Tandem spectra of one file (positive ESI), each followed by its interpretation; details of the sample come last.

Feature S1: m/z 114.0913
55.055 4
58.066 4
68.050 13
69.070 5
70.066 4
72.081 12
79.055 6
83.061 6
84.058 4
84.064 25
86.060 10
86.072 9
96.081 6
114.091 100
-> Composition C6H12NO+; not identified further. Elutes at 323 s.
Peaks: 55.055: C4H7+; 58.066: C3H8N+; 68.050: C4H6N+; 69.070: C5H9+; 70.066: C4H8N+; 72.081: C4H10N+; 79.055: C6H7+; 86.060: C4H8NO+; 96.081: C6H10N+; 114.091: precursor

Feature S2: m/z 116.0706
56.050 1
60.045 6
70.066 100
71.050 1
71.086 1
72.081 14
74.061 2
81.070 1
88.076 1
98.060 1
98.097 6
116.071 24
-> Likely Proline, O=C(O)C1CCCN1 (C5H9NO2, [M+H]+). Likely class: Carboxylic acids and derivatives. Elutes at 325 s.
Ranked candidates for C5H9NO2 [M+H]+: 81% Proline, O=C(O)C1CCCN1; 19% something else
Peaks: 60.045: C2H6NO+; 70.066: C4H8N+ pyrrolinium (proline/pyrrolidine immonium); 72.081: C4H10N+; 116.071: precursor

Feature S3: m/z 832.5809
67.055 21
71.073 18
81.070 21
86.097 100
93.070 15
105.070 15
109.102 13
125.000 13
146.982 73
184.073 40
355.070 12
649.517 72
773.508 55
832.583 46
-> Likely formula C46H84NO8P ([M+Na]+, ion C46H84NNaO8P+). Likely class: Glycerophospholipids. Elutes at 328 s.
Peaks: 67.055: C5H7+; 81.070: C6H9+; 86.097: C5H12N+; 93.070: C7H9+; 105.070: C8H9+; 109.102: C8H13+; 146.982: C2H5NaO4P+; 773.508: C43H75NaO8P+; 832.583: precursor

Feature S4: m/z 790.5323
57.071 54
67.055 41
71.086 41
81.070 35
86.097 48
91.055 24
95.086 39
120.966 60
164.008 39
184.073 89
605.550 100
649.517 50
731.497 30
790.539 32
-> Ion formula probably C45H77NO8P+. This scan alone may not settle the call. Elutes at 328 s.
Peaks: 57.071: C4H9+; 67.055: C5H7+; 71.086: C5H11+; 81.070: C6H9+; 86.097: C5H12N+; 91.055: C7H7+; 95.086: C7H11+; 184.073: C5H15NO4P+; 605.550: C39H73O4+; 790.539: precursor

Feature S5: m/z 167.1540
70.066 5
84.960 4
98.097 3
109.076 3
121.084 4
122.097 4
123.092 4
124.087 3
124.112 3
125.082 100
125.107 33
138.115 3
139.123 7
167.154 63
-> Ion formula probably C10H19N2+. Much of the strong signal is not assigned to this ion. Elutes at 328 s.

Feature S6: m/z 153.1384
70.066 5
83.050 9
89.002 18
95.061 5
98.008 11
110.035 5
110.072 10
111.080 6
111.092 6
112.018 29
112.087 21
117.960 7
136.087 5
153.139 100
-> Composition C9H17N2+; not identified further. Another ion of the same compound would help confirm this. Elutes at 329 s.

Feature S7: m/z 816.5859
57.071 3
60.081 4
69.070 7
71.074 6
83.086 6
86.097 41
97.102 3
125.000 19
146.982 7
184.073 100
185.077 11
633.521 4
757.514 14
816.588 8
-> Ion formula probably C46H84NNaO7P+. Likely class: Glycerophospholipids. Elutes at 329 s.
Peaks: 60.081: C3H10N+; 69.070: C5H9+; 83.086: C6H11+; 86.097: C5H12N+; 146.982: C2H5NaO4P+; 757.514: C43H75NaO7P+; 816.588: precursor

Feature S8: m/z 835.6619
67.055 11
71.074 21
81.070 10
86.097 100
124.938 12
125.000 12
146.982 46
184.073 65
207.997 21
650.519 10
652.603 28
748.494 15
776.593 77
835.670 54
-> Likely formula C47H93N2O6P ([M+Na]+, ion C47H93N2NaO6P+). Elutes at 332 s.
Peaks: 67.055: C5H7+; 81.070: C6H9+; 86.097: C5H12N+; 146.982: C2H5NaO4P+; 776.593: C44H84NNaO6P+; 835.670: precursor

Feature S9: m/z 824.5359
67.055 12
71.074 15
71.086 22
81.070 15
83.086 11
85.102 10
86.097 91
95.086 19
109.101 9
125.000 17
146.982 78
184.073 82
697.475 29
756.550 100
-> Small ions: 109.101 C8H13+, 95.086 C7H11+, 86.097 C5H12N+, 85.102 C6H13+, 83.086 C6H11+, 81.070 C6H9+, 71.086 C5H11+, 67.055 C5H7+. Elutes at 333 s.

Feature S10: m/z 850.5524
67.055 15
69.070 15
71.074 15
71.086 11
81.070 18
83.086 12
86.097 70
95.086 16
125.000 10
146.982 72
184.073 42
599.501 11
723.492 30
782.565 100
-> Ion formula probably C47H81NO10P+. The call may need more than this one scan. Elutes at 334 s.
Peaks: 67.055: C5H7+; 69.070: C5H9+; 71.086: C5H11+; 81.070: C6H9+; 83.086: C6H11+; 86.097: C5H12N+; 95.086: C7H11+; 125.000: C2H6O4P+; 184.073: C5H15NO4P+

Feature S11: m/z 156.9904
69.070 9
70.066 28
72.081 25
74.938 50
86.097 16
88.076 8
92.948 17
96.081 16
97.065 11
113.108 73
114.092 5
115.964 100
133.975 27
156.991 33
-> Reads as inorganic or metal-containing ion. This scan alone may not settle the call. Elutes at 336 s.

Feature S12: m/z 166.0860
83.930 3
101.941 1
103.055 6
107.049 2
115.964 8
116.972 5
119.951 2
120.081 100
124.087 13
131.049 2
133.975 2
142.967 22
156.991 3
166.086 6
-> Likely Phenylalanine, NC(Cc1ccccc1)C(=O)O (C9H11NO2, [M+H]+). Elutes at 338 s.
Ranked candidates for C9H11NO2 [M+H]+: 89% Phenylalanine, NC(Cc1ccccc1)C(=O)O; 11% something else
Peaks: 103.055: C8H7+; 120.081: C8H10N+ phenylalanine immonium; 166.086: precursor

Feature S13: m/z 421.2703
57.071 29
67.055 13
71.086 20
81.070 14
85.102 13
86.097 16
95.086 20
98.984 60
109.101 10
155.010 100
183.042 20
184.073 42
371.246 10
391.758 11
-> Small ions: 109.101 C8H13+, 95.086 C7H11+, 86.097 C5H12N+, 85.102 C6H13+, 81.070 C6H9+, 71.086 C5H11+, 67.055 C5H7+, 57.071 C4H9+. Elutes at 338 s.

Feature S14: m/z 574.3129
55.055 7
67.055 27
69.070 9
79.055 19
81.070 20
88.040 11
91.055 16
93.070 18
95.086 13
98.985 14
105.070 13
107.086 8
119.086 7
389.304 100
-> Probably LPS 22:4, C28H48NO9P, as [M+H]+. Elutes at 339 s.
Peaks: 55.055: C4H7+; 67.055: C5H7+; 69.070: C5H9+; 79.055: C6H7+; 81.070: C6H9+; 88.040: C3H6NO2+; 91.055: C7H7+; 93.070: C7H9+; 95.086: C7H11+; 98.985: H4O4P+; 105.070: C8H9+; 107.086: C8H11+; 119.086: C9H11+; 389.304: C25H41O3+

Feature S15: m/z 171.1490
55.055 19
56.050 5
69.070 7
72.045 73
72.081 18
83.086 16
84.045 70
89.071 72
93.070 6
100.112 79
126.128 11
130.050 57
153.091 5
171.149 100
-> Likely formula C9H18N2O ([M+H]+, ion C9H19N2O+). Elutes at 340 s.
Peaks: 55.055: C4H7+; 56.050: C3H6N+; 69.070: C5H9+; 72.045: C3H6NO+; 72.081: C4H10N+; 83.086: C6H11+; 84.045: C4H6NO+; 89.071: C3H9N2O+; 93.070: C7H9+; 100.112: C6H14N+; 126.128: C8H16N+; 171.149: precursor

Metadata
Organism or sample type: Golden Syrian hamster
MS platform: Q Exactive Plus
This injection: method: C8 column, positive mode, Q Exactive Plus; health: infected with Leishmania donovani; treatment: no antibiotics; material: spleen
Study: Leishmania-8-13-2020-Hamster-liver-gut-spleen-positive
